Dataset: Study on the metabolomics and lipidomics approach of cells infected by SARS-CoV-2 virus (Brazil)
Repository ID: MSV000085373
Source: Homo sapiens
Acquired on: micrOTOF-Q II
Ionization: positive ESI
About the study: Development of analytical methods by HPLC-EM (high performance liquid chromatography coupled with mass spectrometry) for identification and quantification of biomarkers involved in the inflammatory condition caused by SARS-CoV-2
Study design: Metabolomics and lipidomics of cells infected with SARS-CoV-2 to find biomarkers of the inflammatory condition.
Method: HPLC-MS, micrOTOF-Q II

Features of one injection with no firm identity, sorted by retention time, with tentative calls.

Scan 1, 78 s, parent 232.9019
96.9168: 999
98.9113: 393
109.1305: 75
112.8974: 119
Tentative composition C8H3BrNaS+. Much of the strong signal is not assigned to this ion.

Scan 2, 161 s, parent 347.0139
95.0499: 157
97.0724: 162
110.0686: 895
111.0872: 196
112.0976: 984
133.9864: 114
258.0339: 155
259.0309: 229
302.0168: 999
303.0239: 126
Neutral losses: CO2 to 303.0239. By mass alone: 95.0499 C6H7O+. Formula: undetermined. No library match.

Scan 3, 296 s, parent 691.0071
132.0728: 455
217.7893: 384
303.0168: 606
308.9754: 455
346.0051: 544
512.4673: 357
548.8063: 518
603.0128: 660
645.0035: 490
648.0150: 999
The ion at 346.0051 would be the monomer if this is a proton-bound dimer. Neutral losses: CH2O2 to 645.0035. Formula: undetermined. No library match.

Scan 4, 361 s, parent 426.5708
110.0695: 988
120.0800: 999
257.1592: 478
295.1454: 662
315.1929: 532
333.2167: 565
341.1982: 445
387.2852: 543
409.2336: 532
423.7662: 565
By mass alone: 120.0800 C8H10N+. Commonly read as 120.0800 (phenylalanine immonium), though other structures fit. Formula: undetermined. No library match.

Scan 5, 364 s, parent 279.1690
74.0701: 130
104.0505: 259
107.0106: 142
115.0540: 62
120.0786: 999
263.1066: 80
By mass alone: 115.0540 C9H7+, 74.0701 C2H8N3+. Ranked ion formulas (unconfirmed): C15H23N2O3+, score 0.14. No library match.

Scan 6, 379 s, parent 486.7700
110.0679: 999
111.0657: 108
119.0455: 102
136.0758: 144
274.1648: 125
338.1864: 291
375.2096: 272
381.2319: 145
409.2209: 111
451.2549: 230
By mass alone: 136.0758 C8H10NO+. Formula: undetermined. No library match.

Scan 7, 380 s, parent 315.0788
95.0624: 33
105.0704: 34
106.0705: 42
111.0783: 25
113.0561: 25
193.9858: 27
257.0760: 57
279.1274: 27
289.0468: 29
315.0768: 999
[M+Na]+ of C10H16N2O8, probably EDTA, O=C(O)CN(CCN(CC(=O)O)CC(=O)O)CC(=O)O.

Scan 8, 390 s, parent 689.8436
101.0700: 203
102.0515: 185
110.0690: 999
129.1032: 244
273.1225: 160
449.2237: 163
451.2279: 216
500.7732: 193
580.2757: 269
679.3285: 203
By mass alone: 101.0700 C4H9N2O+. Formula: undetermined. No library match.

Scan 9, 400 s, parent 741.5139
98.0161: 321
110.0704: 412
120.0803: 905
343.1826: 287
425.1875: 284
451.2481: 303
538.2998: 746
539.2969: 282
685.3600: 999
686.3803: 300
By mass alone: 120.0803 C8H10N+. Commonly read as 120.0803 (phenylalanine immonium), though other structures fit. Formula: undetermined. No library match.

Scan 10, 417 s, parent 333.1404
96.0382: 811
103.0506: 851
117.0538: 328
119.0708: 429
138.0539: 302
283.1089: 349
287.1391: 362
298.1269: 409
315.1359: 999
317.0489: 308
By mass alone: 117.0538 C5H9O3+. Formula: undetermined. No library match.

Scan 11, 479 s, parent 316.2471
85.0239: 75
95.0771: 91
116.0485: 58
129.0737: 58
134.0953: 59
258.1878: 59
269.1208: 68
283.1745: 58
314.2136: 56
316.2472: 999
By mass alone: 116.0485 C8H6N+. Formula: undetermined. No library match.

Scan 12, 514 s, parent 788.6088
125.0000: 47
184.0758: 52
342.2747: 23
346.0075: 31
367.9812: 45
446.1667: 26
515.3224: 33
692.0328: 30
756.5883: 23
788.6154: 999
Likely the lipid PC 36:1 (C44H86NO8P, [M+H]+).

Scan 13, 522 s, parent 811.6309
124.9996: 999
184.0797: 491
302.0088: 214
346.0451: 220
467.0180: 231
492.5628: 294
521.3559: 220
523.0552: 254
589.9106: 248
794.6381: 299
Tentative composition C46H88N2O7P+. This scan alone may not settle the call.

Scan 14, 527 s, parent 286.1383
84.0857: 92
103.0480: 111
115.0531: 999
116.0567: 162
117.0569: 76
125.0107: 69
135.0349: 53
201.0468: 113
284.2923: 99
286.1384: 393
Ranked ion formulas (unconfirmed): C10H25NO6P+, score 0.11. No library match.

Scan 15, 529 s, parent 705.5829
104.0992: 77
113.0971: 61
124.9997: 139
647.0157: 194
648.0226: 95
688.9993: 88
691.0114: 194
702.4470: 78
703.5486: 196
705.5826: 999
Tentative composition C39H82N2O6P+. This scan alone may not settle the call.

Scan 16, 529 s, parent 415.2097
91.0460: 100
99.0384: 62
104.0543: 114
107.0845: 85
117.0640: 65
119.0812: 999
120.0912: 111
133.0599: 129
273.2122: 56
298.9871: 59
Likely formula C24H30O6 ([M+H]+, ion C24H31O6+). Much of the strong signal is not assigned to this ion.

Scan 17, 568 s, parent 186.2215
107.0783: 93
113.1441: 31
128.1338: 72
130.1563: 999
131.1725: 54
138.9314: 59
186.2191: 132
Tentative composition C12H28N+. This scan alone may not settle the call. Much of the strong signal is not assigned to this ion.

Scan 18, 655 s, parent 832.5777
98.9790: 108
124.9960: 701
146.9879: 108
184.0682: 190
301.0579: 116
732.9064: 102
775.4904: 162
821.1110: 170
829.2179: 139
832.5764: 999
Tentative composition C48H83NO8P+.

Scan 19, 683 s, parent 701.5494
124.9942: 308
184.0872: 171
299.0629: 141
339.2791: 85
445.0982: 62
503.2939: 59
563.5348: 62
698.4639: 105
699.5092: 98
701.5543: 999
Tentative composition C39H78N2O6P+. This scan alone may not settle the call.

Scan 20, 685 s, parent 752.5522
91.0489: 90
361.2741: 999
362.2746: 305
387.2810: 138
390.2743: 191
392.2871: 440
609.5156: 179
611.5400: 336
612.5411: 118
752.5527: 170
Likely the lipid PE O-38:5 (C43H78NO7P, [M+H]+).
Peaks:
752.5527 = C43H79NO7P+ (precursor)
611.5400 = C41H71O3+
392.2871 = C24H40O4+•

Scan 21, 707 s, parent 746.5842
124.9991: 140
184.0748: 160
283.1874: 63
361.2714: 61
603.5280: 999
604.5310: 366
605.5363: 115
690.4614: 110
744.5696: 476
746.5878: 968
Ranked ion formulas (unconfirmed): C45H80NO7+, score 0.16. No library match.

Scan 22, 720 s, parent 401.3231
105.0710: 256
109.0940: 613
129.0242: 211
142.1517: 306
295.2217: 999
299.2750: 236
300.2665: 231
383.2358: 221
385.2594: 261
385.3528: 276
Formula: undetermined. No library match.

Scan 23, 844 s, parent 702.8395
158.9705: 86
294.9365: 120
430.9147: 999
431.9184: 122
Probably not a sample metabolite as such: salt cluster ion, C7H9N2O21Na9K+.

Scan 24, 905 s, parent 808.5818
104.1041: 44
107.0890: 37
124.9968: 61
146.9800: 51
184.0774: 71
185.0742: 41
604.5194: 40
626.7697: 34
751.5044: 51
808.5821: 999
Tentative composition C46H83NO8P+.

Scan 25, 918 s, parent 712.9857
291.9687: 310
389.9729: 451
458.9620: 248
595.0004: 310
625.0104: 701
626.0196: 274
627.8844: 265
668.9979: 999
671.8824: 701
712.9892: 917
Neutral losses: CO2 to 668.9979. Formula: undetermined. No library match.
